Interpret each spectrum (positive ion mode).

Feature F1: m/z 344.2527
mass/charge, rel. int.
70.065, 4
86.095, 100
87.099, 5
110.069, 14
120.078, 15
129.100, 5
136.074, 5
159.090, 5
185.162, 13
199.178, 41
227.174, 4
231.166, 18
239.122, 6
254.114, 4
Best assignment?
Peaks explained: 231.166 C11H23N2O3+, 199.178 C11H23N2O+, 86.095 C5H12N+. Tentatively Leu-Ile-Val, CCC(C)C(NC(=O)C(N)CC(C)C)C(=O)NC(C(=O)O)C(C)C or a related isomer (C17H33N3O4, [M+H]+). Elutes at 3.3 min.

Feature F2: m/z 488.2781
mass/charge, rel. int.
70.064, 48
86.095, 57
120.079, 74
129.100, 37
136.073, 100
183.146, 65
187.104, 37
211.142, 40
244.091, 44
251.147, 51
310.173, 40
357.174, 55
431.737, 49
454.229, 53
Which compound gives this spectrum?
Fragments with one fitting formula: 86.095 C5H12N+, 70.064 C4H8N+. Commonly read as 86.095 (leucine or isoleucine immonium), 70.064 (proline immonium), though other structures fit. Elutes at 3.3 min.

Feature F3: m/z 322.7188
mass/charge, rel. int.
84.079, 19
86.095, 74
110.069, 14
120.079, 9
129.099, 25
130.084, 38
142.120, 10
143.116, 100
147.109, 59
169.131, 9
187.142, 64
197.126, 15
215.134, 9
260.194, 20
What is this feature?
Fragments with one fitting formula: 86.095 C5H12N+, 84.079 C5H10N+. Commonly read as 86.095 (leucine or isoleucine immonium), 84.079 (lysine or pipecolate immonium), though other structures fit. Elutes at 3.4 min.

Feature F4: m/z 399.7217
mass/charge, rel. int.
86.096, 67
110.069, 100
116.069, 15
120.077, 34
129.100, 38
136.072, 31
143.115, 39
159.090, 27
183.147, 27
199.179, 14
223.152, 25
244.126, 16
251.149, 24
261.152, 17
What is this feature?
Fragments with one fitting formula: 116.069 C5H10NO2+, 86.096 C5H12N+. Commonly read as 86.096 (leucine or isoleucine immonium), though other structures fit. Elutes at 3.4 min.

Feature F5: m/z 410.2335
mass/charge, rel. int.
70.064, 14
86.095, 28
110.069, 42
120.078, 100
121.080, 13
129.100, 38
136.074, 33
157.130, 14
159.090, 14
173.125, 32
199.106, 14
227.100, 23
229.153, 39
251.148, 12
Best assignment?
Fragments with one fitting formula: 159.090 C10H11N2+, 86.095 C5H12N+, 70.064 C4H8N+. Commonly read as 86.095 (leucine or isoleucine immonium), though other structures fit. Elutes at 3.4 min.

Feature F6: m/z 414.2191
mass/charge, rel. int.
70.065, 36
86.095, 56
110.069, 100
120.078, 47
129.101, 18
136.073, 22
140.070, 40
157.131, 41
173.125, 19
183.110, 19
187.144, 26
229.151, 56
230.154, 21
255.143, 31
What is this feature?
Fragments with one fitting formula: 86.095 C5H12N+, 70.065 C4H8N+. Commonly read as 86.095 (leucine or isoleucine immonium), 70.065 (proline immonium), though other structures fit. Elutes at 3.4 min.

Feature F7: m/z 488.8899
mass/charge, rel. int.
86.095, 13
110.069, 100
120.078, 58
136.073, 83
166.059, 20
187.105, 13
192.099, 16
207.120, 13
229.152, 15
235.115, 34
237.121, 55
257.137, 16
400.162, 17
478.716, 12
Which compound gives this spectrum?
Fragments with one fitting formula: 86.095 C5H12N+. Elutes at 3.5 min.

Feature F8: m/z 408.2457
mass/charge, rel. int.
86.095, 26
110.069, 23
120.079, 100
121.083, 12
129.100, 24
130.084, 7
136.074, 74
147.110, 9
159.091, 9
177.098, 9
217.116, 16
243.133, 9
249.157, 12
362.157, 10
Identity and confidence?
Main product ions: 249.157 C14H21N2O2+, 243.133 C11H19N2O4+, 217.116 C9H17N2O4+, 159.091 C10H11N2+, 130.084 C6H12NO2+, 86.095 C5H12N+. Tentatively Neurotensin 11-13, CCC(C)C(NC(=O)C(N)Cc1ccc(O)cc1)C(=O)NC(CC(C)C)C(=O)O or a related isomer (C21H33N3O5, [M+H]+). Elutes at 3.5 min.

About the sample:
Species: Mus musculus
Acquired on: impact
Method: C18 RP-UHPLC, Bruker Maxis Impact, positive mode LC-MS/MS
